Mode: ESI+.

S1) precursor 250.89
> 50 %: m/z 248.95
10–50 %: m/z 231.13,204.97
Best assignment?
Likely inorganic or metal-containing ion. RT = 44.6 min

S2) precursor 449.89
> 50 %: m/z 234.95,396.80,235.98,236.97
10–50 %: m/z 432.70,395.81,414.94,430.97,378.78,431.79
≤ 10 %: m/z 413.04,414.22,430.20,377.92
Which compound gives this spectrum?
Likely inorganic or metal-containing ion. RT = 45.0 min

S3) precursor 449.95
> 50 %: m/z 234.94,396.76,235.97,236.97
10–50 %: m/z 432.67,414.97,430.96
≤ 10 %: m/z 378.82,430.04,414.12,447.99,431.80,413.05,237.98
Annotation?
Likely inorganic or metal-containing ion. RT = 46.4 min

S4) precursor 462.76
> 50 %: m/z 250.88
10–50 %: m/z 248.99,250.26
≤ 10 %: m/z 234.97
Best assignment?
Likely inorganic or metal-containing ion. RT = 44.8 min

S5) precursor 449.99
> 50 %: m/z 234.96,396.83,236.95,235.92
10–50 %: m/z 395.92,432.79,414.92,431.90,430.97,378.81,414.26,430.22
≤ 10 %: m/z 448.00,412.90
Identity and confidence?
Likely inorganic or metal-containing ion. RT = 45.4 min

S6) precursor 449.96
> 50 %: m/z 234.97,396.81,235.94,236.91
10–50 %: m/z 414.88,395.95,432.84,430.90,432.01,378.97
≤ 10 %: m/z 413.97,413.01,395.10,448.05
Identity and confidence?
Likely inorganic or metal-containing ion. RT = 45.3 min

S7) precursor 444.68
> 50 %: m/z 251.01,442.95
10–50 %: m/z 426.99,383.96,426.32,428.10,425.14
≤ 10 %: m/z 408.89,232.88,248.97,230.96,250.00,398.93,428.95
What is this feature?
Likely inorganic or metal-containing ion. RT = 45.8 min

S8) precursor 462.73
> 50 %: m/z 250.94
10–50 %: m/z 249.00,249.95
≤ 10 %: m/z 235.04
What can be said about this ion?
Likely inorganic or metal-containing ion. RT = 46.5 min

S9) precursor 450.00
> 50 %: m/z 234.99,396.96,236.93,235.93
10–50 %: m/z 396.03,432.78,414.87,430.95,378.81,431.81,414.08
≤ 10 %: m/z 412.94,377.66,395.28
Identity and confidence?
Likely inorganic or metal-containing ion. RT = 46.2 min

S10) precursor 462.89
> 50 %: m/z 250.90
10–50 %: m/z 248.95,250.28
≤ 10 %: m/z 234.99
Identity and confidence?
Likely inorganic or metal-containing ion. RT = 45.3 min

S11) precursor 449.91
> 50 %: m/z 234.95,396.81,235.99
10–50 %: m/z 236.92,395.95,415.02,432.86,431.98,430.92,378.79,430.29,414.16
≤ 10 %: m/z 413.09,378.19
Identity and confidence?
Likely inorganic or metal-containing ion. RT = 44.9 min

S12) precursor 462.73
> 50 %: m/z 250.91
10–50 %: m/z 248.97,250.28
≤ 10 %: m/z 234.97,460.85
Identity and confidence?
Likely inorganic or metal-containing ion. RT = 45.5 min

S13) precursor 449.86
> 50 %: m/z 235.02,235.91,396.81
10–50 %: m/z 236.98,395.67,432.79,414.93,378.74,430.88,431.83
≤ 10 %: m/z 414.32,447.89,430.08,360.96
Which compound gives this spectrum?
Likely inorganic or metal-containing ion. RT = 45.9 min

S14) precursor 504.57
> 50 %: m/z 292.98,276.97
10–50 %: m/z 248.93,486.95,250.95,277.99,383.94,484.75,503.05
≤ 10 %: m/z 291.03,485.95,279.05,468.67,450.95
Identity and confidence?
Likely inorganic or metal-containing ion. RT = 45.6 min

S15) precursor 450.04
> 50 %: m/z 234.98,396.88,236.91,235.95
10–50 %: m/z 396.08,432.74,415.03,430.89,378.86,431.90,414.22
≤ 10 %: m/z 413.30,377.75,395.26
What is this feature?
Likely inorganic or metal-containing ion. RT = 45.5 min

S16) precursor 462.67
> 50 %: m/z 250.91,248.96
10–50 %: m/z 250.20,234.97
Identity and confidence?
Likely inorganic or metal-containing ion. RT = 46.4 min

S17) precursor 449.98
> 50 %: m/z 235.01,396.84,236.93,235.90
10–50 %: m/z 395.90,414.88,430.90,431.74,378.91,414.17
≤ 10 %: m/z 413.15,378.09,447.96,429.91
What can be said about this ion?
Likely inorganic or metal-containing ion. RT = 44.9 min

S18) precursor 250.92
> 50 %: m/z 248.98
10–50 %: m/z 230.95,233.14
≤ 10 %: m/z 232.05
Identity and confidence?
Likely inorganic or metal-containing ion. RT = 44.8 min

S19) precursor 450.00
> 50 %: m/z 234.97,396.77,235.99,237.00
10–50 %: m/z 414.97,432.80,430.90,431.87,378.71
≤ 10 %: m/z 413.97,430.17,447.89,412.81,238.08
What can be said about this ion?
Likely inorganic or metal-containing ion. RT = 45.3 min

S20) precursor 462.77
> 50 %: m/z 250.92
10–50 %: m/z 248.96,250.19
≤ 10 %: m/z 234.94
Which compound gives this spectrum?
Likely inorganic or metal-containing ion. RT = 44.8 min

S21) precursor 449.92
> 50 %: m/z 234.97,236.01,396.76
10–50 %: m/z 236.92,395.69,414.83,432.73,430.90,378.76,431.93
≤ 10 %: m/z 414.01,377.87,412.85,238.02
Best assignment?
Likely inorganic or metal-containing ion. RT = 46.3 min

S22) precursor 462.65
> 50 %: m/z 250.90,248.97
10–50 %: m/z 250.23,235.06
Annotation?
Likely inorganic or metal-containing ion. RT = 46.3 min

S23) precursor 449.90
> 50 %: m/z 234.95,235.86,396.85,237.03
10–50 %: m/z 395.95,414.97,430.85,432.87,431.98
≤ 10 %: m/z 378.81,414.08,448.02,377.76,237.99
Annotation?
Likely inorganic or metal-containing ion. RT = 46.4 min

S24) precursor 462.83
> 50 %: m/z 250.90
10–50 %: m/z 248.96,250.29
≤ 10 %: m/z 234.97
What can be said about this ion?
Likely inorganic or metal-containing ion. RT = 45.0 min

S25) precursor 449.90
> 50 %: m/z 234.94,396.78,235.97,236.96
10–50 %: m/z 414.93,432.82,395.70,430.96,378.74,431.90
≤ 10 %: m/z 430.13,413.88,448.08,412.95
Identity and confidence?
Likely inorganic or metal-containing ion. RT = 45.6 min

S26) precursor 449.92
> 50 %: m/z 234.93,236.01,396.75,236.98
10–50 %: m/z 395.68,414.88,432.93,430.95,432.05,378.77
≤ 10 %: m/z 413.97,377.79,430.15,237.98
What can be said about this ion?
Likely inorganic or metal-containing ion. RT = 46.1 min

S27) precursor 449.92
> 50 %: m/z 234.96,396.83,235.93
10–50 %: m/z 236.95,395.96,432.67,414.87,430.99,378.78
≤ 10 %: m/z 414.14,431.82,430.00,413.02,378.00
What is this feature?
Likely inorganic or metal-containing ion. RT = 45.1 min

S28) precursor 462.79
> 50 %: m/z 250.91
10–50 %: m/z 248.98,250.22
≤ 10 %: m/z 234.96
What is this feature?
Likely inorganic or metal-containing ion. RT = 46.4 min

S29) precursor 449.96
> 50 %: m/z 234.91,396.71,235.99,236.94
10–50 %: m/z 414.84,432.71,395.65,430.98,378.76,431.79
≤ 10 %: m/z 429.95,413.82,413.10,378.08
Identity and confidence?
Likely inorganic or metal-containing ion. RT = 44.9 min

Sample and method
Organism or sample type: Natronocalculus amylovorans
Instrument: LTQ XL
This injection: setting: hypersaline lake isolate; material: archaeal biomass lipid extract
Project: Lipidome of archaea From Hypersaline Lakes2
MassIVE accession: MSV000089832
